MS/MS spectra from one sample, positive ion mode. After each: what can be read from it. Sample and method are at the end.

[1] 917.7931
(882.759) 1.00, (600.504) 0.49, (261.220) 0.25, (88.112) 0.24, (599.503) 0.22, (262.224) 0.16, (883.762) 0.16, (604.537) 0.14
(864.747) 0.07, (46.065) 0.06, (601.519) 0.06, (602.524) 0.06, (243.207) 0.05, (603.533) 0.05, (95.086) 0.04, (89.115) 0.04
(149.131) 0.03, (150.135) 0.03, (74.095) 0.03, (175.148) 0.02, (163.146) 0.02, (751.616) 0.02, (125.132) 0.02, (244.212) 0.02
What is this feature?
Fragments with one fitting formula: 88.112 C5H14N+, 46.065 C2H8N+. No formula scored well. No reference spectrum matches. RT = 58.9 min

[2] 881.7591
(881.758) 1.00 <C57H101O6+ (precursor)>, (599.501) 0.10 <C39H67O4+>, (261.222) 0.04 <C18H29O+>, (863.749) 0.02 <C57H99O5+ (H2O lost)>, (67.054) 0.02 <C5H7+>, (339.288) 0.02 <C21H39O3+>, (109.098) 0.02, (601.511) 0.01
(603.533) 0.01 <C39H71O4+>, (600.508) 0.01, (95.084) 0.01, (633.488) 0.01, (343.292) 0.01, (597.484) 0.01 <C39H65O4+>, (583.434) 0.01 <C37H59O5+>, (186.138) 0.01
(865.697) 0.01, (71.085) 0.01 <C5H11+>, (123.117) 0.01 <C9H15+>, (173.132) 0.01 <C13H17+>, (107.086) 0.01 <C8H11+>, (491.397) 0.01, (605.524) 0.01, (351.253) 0.01 <C21H35O4+>
(147.116) 0.01 <C11H15+>, (163.144) 0.01, (699.552) 0.01 <C44H75O6+ (C13H26 lost)>, (135.112) 0.01
Annotation?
Tentative composition C57H101O6+. RT = 58.9 min

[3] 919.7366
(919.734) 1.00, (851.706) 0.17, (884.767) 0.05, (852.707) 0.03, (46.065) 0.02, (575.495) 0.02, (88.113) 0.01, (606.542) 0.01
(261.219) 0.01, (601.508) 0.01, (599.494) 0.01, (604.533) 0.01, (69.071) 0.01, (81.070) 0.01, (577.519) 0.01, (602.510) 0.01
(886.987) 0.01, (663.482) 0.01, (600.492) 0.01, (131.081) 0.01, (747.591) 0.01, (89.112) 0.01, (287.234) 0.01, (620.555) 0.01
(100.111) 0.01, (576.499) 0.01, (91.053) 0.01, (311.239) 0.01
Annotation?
Fragments with one fitting formula: 88.113 C5H14N+, 46.065 C2H8N+. No formula scored well. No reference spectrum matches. RT = 58.9 min

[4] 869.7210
(277.216) 1.00 <C18H29O2+>, (575.503) 0.96 <C37H67O4+>, (613.483) 0.80 <C39H65O5+>, (589.482) 0.61 <C37H65O5+>, (179.143) 0.40 <C12H19O+>, (615.495) 0.27 <C39H67O5+>, (576.509) 0.26, (587.464) 0.21 <C37H63O5+>
(614.488) 0.16, (590.488) 0.10, (278.219) 0.10, (40.961) 0.09, (151.111) 0.07 <C10H15O+>, (149.131) 0.07, (93.069) 0.06 <C7H9+>, (588.469) 0.06
(95.085) 0.04 <C7H11+>, (100.111) 0.04, (252.093) 0.04, (259.206) 0.04, (121.100) 0.04, (149.096) 0.03, (79.053) 0.03, (119.087) 0.03
(107.083) 0.03, (137.133) 0.03, (158.962) 0.03, (616.498) 0.03
Identity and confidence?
Tentative composition C55H97O7+. RT = 59.0 min

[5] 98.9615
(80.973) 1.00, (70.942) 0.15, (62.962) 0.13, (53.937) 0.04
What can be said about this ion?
Likely inorganic or metal-containing ion. RT = 59.0 min

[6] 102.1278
(58.066) 1.00 <C3H8N+ (C3H8 lost)>, (74.097) 0.69 <C4H12N+ (C2H4 lost)>, (46.066) 0.54 <C2H8N+ (C4H8 lost)>, (102.128) 0.43 <C6H16N+ (precursor)>, (72.082) 0.18, (73.937) 0.06, (41.039) 0.05 <C3H5+ (C3H11N lost)>, (74.058) 0.04
(72.936) 0.03, (60.950) 0.02, (44.049) 0.02
What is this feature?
Tentatively Triethylamine, CCN(CC)CC or a related isomer (C6H15N, [M+H]+). RT = 59.2 min.
Possible structures for C6H15N [M+H]+ (probability): 0.48 Triethylamine, CCN(CC)CC | 0.52 something else

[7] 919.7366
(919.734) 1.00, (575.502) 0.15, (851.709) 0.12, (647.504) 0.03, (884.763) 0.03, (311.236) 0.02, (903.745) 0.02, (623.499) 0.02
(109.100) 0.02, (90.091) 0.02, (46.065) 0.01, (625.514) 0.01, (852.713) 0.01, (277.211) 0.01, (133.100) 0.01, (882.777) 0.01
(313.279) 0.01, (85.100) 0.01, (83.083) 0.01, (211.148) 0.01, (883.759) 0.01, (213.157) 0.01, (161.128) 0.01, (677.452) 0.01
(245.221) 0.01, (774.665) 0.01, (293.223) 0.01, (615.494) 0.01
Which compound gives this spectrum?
Fragments with one fitting formula: 90.091 C4H12NO+, 46.065 C2H8N+. No formula scored well. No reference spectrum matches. RT = 59.5 min

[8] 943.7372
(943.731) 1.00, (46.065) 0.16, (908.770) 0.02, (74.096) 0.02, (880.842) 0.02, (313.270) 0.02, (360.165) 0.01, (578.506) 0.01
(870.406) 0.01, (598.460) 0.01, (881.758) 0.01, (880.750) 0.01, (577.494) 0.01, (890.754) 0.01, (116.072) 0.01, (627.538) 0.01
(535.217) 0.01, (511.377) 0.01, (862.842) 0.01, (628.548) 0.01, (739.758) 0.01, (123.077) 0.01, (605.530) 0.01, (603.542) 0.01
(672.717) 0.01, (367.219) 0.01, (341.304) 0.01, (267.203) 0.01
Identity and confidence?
Fragments with one fitting formula: 74.096 C4H12N+, 46.065 C2H8N+. No formula scored well. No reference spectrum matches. RT = 59.6 min

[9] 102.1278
(58.065) 1.00 <C3H8N+ (C3H8 lost)>, (102.128) 0.70 <C6H16N+ (precursor)>, (46.065) 0.47 <C2H8N+ (C4H8 lost)>, (74.096) 0.26 <C4H12N+ (C2H4 lost)>, (44.049) 0.18 <C2H6N+ (C4H10 lost)>, (72.080) 0.16 <C4H10N+ (C2H6 lost)>, (41.039) 0.11 <C3H5+ (C3H11N lost)>, (73.934) 0.06
(74.080) 0.05, (84.938) 0.04, (57.068) 0.03, (87.067) 0.03, (46.038) 0.02
What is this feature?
Tentatively Triethylamine, CCN(CC)CC or a related isomer (C6H15N, [M+H]+). RT = 59.8 min.
Possible structures for C6H15N [M+H]+ (probability): 0.48 Triethylamine, CCN(CC)CC | 0.52 something else

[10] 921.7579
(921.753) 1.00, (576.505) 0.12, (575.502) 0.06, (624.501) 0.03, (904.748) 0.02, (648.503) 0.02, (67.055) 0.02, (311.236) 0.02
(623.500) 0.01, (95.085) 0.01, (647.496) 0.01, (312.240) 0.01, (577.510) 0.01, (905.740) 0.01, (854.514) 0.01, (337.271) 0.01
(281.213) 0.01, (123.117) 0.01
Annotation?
Fragments with one fitting formula: 95.085 C7H11+, 67.055 C5H7+. No formula scored well. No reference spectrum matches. RT = 59.8 min

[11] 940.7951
(905.758) 1.00 <C59H101O6+ (H2O + NH3 lost)>, (46.066) 0.81, (623.498) 0.47, (603.532) 0.42 <C39H71O4+>, (940.791) 0.39 <C59H106NO7+ (precursor)>, (577.518) 0.35 <C37H69O4+>, (649.522) 0.22, (277.215) 0.19 <C18H29O2+>
(311.236) 0.15 <C22H31O+>, (906.756) 0.14 <C58H100NO6+ (CH6O lost)>, (578.521) 0.12, (604.532) 0.12, (613.481) 0.10 <C39H65O5+>, (615.502) 0.10, (285.218) 0.09, (650.521) 0.08
(201.163) 0.08 <C15H21+>, (624.501) 0.07, (895.743) 0.07, (339.288) 0.07 <C21H39O3+>, (601.511) 0.06, (173.099) 0.06, (321.279) 0.05 <C21H37O2+>, (621.485) 0.05
(227.178) 0.05 <C17H23+>, (696.575) 0.05 <C41H78NO7+>, (579.522) 0.04, (225.160) 0.04
Which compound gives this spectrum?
Tentative composition C59H106NO7+. RT = 60.0 min

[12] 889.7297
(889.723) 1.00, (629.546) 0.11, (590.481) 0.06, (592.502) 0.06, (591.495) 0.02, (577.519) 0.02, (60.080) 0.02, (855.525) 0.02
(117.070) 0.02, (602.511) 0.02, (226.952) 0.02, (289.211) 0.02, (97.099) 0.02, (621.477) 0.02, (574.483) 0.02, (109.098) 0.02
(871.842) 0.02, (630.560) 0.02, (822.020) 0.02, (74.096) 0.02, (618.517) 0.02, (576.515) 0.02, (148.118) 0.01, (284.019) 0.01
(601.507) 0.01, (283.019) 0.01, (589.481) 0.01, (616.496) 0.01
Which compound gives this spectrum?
Fragments with one fitting formula: 117.070 C9H9+, 74.096 C4H12N+, 60.080 C3H10N+. No formula scored well. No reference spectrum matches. RT = 60.2 min

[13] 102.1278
(58.065) 1.00 <C3H8N+ (C3H8 lost)>, (46.065) 0.64 <C2H8N+ (C4H8 lost)>, (74.097) 0.53 <C4H12N+ (C2H4 lost)>, (102.128) 0.47 <C6H16N+ (precursor)>, (72.082) 0.14 <C4H10N+ (C2H6 lost)>, (57.070) 0.13 <C4H9+ (C2H7N lost)>, (84.937) 0.06, (74.066) 0.05
(73.938) 0.04, (87.067) 0.03, (55.054) 0.03
What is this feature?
Tentatively Triethylamine, CCN(CC)CC or a related isomer (C6H15N, [M+H]+). RT = 60.3 min.
Possible structures for C6H15N [M+H]+ (probability): 0.47 Triethylamine, CCN(CC)CC | 0.53 something else

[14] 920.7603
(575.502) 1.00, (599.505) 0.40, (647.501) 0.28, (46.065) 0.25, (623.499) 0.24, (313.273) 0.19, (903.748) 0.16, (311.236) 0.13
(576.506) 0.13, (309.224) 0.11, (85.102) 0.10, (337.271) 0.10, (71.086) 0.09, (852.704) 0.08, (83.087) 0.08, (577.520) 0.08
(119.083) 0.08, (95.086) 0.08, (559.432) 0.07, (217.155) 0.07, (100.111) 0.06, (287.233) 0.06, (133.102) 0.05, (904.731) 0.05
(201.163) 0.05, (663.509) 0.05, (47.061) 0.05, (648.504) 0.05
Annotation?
Fragments with one fitting formula: 95.086 C7H11+, 85.102 C6H13+, 71.086 C5H11+, 46.065 C2H8N+. No formula scored well. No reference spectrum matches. RT = 60.4 min

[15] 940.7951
(940.792) 1.00 <C59H106NO7+ (precursor)>, (603.533) 0.88 <C39H71O4+>, (46.065) 0.84, (905.758) 0.62 <C59H101O6+ (H2O + NH3 lost)>, (285.222) 0.47 <C20H29O+>, (601.519) 0.16 <C39H69O4+>, (623.501) 0.15 <C41H67O4+>, (613.482) 0.13 <C39H65O5+>
(615.495) 0.12 <C39H67O5+>, (100.112) 0.10, (895.726) 0.10, (621.484) 0.10, (60.082) 0.10, (277.214) 0.10, (74.096) 0.09, (604.535) 0.09
(61.078) 0.07, (906.753) 0.07 <C58H100NO6+ (CH6O lost)>, (265.250) 0.07, (159.118) 0.06, (339.285) 0.05, (577.516) 0.05 <C37H69O4+>, (736.855) 0.05, (90.973) 0.04
(626.512) 0.04 <C40H68NO4+>, (723.587) 0.04 <C47H79O5+>, (209.150) 0.04, (579.533) 0.04 <C37H71O4+>
What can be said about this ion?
Tentative composition C59H106NO7+. RT = 60.5 min

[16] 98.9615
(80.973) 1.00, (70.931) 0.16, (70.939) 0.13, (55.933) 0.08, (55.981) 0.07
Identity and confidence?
Likely inorganic or metal-containing ion. RT = 60.6 min

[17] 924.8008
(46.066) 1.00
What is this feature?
Tentative composition C59H106NO6+. RT = 60.7 min

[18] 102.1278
(58.066) 1.00 <C3H8N+ (C3H8 lost)>, (102.127) 0.63 <C6H16N+ (precursor)>, (46.066) 0.49 <C2H8N+ (C4H8 lost)>, (74.097) 0.34 <C4H12N+ (C2H4 lost)>, (72.080) 0.17 <C4H10N+ (C2H6 lost)>, (44.049) 0.13 <C2H6N+ (C4H10 lost)>, (57.071) 0.13, (72.937) 0.09
(87.069) 0.06, (46.028) 0.04, (41.038) 0.04 <C3H5+ (C3H11N lost)>, (60.055) 0.03, (56.050) 0.02, (60.949) 0.02
Which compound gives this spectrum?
Tentatively Triethylamine, CCN(CC)CC or a related isomer (C6H15N, [M+H]+). Likely class: Organonitrogen compounds. RT = 60.9 min.
Possible structures for C6H15N [M+H]+ (probability): 0.47 Triethylamine, CCN(CC)CC | 0.53 something else

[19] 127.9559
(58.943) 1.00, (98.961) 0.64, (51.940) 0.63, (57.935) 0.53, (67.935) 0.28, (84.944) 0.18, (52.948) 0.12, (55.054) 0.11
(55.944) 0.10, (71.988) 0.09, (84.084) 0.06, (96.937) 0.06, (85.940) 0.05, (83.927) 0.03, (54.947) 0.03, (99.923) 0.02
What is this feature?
Likely inorganic or metal-containing ion. RT = 61.0 min

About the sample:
Organism or sample type: Homo sapiens
Acquired on: 6545 Q-TOF LC/MS
Data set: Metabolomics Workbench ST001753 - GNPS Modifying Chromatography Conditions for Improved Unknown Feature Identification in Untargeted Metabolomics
